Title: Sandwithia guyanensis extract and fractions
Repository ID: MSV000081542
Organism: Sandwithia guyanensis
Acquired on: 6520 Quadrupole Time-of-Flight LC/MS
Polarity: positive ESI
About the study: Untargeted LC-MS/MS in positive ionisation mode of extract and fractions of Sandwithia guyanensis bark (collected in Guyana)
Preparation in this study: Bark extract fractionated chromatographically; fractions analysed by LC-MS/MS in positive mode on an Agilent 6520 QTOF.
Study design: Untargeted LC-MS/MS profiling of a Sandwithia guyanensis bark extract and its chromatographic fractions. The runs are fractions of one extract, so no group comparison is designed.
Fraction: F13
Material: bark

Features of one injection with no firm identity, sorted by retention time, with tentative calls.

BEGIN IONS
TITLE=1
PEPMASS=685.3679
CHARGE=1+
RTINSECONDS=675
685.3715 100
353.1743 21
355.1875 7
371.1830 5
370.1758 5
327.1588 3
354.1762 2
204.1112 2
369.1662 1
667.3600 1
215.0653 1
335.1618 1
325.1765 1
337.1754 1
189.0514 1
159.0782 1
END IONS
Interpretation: Tentative composition C40H54NaO8+. Confidence 0.69.
Peaks:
685.3715 C40H54NaO8+ (precursor)
667.3600 C40H52NaO7+
371.1830 C20H28NaO5+
370.1758 C20H27NaO5+•
369.1662 C20H26NaO5+
355.1875 C20H28NaO4+
353.1743 C22H25O4+
335.1618 C20H24NaO3+
327.1588 C20H23O4+

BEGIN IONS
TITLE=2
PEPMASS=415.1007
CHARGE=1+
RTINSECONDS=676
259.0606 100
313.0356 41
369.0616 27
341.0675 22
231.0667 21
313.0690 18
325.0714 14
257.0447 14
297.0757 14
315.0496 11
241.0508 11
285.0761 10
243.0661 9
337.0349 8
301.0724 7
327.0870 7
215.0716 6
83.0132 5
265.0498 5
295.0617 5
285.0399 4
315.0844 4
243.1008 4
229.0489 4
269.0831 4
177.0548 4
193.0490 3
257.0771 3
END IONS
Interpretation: [M+H]+ of C21H18O9; a weak lead is CCOC1OC(=O)c2c(O)c(C)c3c(c21)Oc1c(C=O)c(OC)cc(C)c1C(=O)O3 or something close to it. Confidence 0.51.
Possible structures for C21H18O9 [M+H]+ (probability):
CCOC1OC(=O)c2c(O)c(C)c3c(c21)Oc1c(C=O)c(OC)cc(C)c1C(=O)O3 0.27
CCOc1c(C)c2c(c3c1C(=O)OC3O)Oc1c(C=O)c(OC)cc(C)c1C(=O)O2 0.07
other 0.66
Peaks:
369.0616 C19H13O8+
327.0870 C18H15O6+
325.0714 C18H13O6+
315.0496 C16H11O7+
313.0356 C16H9O7+
297.0757 C17H13O5+
285.0761 C16H13O5+
285.0399 C15H9O6+
265.0498 C16H9O4+
259.0606 C14H11O5+
257.0447 C14H9O5+
243.0661 C14H11O4+
241.0508 C14H9O4+
83.0132 C4H3O2+

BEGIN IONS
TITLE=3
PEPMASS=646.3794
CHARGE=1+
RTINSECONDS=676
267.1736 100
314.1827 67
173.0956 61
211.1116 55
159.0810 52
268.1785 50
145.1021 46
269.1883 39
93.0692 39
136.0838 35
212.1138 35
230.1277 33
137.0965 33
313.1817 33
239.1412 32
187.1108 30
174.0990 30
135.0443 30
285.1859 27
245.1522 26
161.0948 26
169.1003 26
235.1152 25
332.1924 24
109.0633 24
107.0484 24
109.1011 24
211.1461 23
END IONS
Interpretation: Small ions: 137.0965 C9H13O+, 109.1011 C8H13+, 93.0692 C7H9+.

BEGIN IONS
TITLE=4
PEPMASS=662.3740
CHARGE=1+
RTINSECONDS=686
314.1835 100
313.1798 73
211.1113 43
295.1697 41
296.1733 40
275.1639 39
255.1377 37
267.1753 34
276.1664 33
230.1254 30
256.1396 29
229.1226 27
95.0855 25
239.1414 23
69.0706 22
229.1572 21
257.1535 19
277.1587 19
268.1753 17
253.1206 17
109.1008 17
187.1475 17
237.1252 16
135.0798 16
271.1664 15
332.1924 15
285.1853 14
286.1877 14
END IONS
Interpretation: Small ions: 109.1008 C8H13+, 95.0855 C7H11+, 69.0706 C5H9+.

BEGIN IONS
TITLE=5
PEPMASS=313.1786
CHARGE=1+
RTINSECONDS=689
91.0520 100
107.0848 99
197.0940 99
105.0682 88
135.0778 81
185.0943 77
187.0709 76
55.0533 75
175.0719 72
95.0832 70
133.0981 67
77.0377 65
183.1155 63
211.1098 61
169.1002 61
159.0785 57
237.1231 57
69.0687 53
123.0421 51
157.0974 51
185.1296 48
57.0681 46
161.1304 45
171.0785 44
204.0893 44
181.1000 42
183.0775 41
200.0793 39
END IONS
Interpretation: Tentative composition C20H25O3+. Much of the strong signal is not assigned to this ion.

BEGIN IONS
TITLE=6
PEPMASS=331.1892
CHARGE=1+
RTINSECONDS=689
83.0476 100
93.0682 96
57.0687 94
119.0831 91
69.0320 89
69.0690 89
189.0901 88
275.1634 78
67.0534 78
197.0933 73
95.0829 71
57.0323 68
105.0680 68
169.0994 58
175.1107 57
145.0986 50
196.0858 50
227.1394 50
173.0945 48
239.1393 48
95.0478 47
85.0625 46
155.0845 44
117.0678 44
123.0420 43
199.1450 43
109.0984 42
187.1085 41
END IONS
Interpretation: The ion is C20H27O4+. Much of the strong signal is not assigned to this ion.

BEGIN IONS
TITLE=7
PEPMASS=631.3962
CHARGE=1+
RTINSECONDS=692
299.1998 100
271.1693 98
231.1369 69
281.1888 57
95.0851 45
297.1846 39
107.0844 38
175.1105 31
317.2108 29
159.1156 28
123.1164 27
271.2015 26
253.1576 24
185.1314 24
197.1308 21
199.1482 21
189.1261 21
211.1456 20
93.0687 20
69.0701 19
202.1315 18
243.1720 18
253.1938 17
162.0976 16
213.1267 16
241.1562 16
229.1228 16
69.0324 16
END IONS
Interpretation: Small ions: 123.1164 C9H15+, 95.0851 C7H11+, 69.0701 C5H9+.

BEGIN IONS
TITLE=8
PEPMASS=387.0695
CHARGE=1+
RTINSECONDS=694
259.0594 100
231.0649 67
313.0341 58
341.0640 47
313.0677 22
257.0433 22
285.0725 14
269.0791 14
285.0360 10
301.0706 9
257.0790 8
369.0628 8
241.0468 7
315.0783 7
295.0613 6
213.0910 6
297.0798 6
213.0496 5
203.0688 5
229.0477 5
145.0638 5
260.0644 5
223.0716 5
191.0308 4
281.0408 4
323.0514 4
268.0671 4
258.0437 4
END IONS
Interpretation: Ranked ion formulas (unconfirmed): C17H15ClF3N2O3+ 0.44. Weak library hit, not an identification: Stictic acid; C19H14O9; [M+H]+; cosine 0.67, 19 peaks.

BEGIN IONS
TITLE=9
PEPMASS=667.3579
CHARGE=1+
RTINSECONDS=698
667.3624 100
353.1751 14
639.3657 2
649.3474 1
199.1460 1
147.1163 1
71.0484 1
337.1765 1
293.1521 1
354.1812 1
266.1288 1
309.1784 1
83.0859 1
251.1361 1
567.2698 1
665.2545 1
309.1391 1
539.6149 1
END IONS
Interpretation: Precursor loses CO to 639.3657. Small ions: 147.1163 C11H15+, 83.0859 C6H11+.

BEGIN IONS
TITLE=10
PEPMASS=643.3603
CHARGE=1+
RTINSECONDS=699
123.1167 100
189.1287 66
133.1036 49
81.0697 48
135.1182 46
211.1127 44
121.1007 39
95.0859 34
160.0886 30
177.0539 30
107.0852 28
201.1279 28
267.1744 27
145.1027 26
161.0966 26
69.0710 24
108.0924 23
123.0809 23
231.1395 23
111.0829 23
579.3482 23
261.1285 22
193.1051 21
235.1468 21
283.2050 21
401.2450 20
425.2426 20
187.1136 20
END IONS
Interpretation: Precursor loses CH2O2 + H2O to 579.3482. Small ions: 123.1167 C9H15+, 123.0809 C8H11O+, 121.1007 C9H13+, 107.0852 C8H11+, 95.0859 C7H11+, 81.0697 C6H9+.

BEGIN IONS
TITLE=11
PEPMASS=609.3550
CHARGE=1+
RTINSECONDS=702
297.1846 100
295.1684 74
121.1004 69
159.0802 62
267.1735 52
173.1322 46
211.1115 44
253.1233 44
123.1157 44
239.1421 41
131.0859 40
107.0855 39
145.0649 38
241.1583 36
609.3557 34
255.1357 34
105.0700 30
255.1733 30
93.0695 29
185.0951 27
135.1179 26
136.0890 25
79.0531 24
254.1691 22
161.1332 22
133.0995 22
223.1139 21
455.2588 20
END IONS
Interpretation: Small ions: 173.1322 C13H17+, 161.1332 C12H17+, 131.0859 C10H11+, 107.0855 C8H11+, 105.0700 C8H9+, 93.0695 C7H9+.

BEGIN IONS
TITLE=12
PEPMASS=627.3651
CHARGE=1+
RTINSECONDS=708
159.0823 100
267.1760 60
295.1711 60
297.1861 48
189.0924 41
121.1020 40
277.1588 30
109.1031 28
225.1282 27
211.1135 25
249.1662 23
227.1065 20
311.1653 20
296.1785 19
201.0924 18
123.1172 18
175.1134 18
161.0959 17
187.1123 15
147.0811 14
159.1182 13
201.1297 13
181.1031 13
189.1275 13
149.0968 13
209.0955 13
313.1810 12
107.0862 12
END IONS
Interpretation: Small ions: 149.0968 C10H13O+, 123.1172 C9H15+, 121.1020 C9H13+, 107.0862 C8H11+.

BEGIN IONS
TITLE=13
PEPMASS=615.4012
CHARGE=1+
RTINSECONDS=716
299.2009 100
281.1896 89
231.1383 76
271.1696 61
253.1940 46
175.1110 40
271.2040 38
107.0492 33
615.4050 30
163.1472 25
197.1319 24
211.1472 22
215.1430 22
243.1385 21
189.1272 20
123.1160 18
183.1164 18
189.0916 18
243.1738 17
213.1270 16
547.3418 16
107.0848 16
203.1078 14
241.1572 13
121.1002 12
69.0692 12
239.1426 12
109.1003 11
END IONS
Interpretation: Tentative composition C40H55O5+. Confidence 0.64.
Peaks:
615.4050 C40H55O5+ (precursor)
547.3418 C35H47O5+
299.2009 C20H27O2+
281.1896 C20H25O+
271.1696 C18H23O2+
243.1738 C17H23O+
243.1385 C16H19O2+
239.1426 C17H19O+
231.1383 C15H19O2+
215.1430 C15H19O+
213.1270 C15H17O+
197.1319 C15H17+
189.1272 C13H17O+
189.0916 C12H13O2+
183.1164 C14H15+
175.1110 C12H15O+
123.1160 C9H15+
109.1003 C8H13+
107.0848 C8H11+
107.0492 C7H7O+
69.0692 C5H9+

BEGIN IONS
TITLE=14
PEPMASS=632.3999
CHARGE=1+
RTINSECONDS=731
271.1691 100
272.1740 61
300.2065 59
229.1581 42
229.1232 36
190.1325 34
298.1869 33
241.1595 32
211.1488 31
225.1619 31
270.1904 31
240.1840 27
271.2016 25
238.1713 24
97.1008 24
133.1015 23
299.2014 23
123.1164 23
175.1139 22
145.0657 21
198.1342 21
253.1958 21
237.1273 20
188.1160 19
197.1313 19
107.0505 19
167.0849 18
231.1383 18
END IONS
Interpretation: Small ions: 133.1015 C10H13+, 123.1164 C9H15+, 97.1008 C7H13+.

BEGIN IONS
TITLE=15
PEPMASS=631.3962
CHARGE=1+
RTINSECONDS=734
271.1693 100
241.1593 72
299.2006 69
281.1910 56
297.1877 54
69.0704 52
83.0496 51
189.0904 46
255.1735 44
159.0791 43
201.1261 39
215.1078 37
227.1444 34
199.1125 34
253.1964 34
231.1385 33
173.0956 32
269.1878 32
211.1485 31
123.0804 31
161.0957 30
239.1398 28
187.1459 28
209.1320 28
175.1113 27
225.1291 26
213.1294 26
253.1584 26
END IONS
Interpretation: Small ions: 123.0804 C8H11O+, 83.0496 C5H7O+, 69.0704 C5H9+.

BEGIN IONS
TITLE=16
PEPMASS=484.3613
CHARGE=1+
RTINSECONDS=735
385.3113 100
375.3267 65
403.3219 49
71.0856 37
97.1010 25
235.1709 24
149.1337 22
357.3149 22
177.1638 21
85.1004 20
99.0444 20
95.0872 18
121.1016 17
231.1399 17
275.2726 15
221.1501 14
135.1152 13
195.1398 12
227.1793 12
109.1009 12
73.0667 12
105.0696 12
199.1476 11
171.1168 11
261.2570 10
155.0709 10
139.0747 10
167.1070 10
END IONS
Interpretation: Tentative composition C27H50NO6+. Confidence 0.81.
Peaks:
403.3219 C26H43O3+
385.3113 C26H41O2+
375.3267 C25H43O2+
357.3149 C25H41O+
275.2726 C20H35+
261.2570 C19H33+
227.1793 C17H23+
199.1476 C15H19+
177.1638 C13H21+
171.1168 C13H15+
167.1070 C10H15O2+
155.0709 C8H11O3+
139.0747 C8H11O2+
121.1016 C9H13+
109.1009 C8H13+
105.0696 C8H9+
99.0444 C5H7O2+
97.1010 C7H13+
85.1004 C6H13+
71.0856 C5H11+

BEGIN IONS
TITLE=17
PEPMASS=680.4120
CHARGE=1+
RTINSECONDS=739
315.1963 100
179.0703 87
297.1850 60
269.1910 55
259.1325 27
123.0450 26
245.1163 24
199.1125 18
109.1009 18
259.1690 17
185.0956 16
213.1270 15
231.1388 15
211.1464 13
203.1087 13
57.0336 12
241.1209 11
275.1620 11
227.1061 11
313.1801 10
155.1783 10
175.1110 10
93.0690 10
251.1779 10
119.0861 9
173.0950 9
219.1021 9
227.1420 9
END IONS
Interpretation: Tentative composition C40H58NO8+. Confidence 0.54.
Peaks:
315.1963 C20H27O3+
313.1801 C20H25O3+
297.1850 C20H25O2+
269.1910 C19H25O+
259.1690 C17H23O2+
259.1325 C16H19O3+
245.1163 C15H17O3+
231.1388 C15H19O2+
227.1061 C15H15O2+
219.1021 C13H15O3+
213.1270 C15H17O+
199.1125 C14H15O+
185.0956 C13H13O+
179.0703 C10H11O3+
175.1110 C12H15O+
123.0450 C7H7O2+
119.0861 C9H11+
109.1009 C8H13+
93.0690 C7H9+
57.0336 C3H5O+

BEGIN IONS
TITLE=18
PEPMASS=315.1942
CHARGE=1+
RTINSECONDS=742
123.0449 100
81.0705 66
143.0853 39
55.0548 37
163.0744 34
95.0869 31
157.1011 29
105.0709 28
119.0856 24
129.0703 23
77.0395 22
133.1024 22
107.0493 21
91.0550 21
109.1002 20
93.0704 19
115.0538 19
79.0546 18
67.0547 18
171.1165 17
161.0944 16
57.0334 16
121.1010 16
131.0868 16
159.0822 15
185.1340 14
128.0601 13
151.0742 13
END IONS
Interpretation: Ion C20H27O3+, likely [M+H]+ of C20H26O3; structure open. Confidence 0.77.
Peaks:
171.1165 C13H15+
157.1011 C12H13+
143.0853 C11H11+
129.0703 C10H9+
123.0449 C7H7O2+
121.1010 C9H13+
119.0856 C9H11+
115.0538 C9H7+
107.0493 C7H7O+
105.0709 C8H9+
93.0704 C7H9+
91.0550 C7H7+
81.0705 C6H9+
79.0546 C6H7+
77.0395 C6H5+
67.0547 C5H7+
57.0334 C3H5O+
55.0548 C4H7+

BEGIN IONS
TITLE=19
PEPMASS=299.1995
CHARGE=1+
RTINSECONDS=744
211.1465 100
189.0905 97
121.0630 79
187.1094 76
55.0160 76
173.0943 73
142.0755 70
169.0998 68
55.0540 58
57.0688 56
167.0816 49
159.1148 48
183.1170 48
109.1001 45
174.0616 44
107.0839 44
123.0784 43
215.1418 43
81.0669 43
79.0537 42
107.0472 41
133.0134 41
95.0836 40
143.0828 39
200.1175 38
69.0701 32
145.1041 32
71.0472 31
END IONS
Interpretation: Tentative composition C20H27O2+. Much of the strong signal is not assigned to this ion.
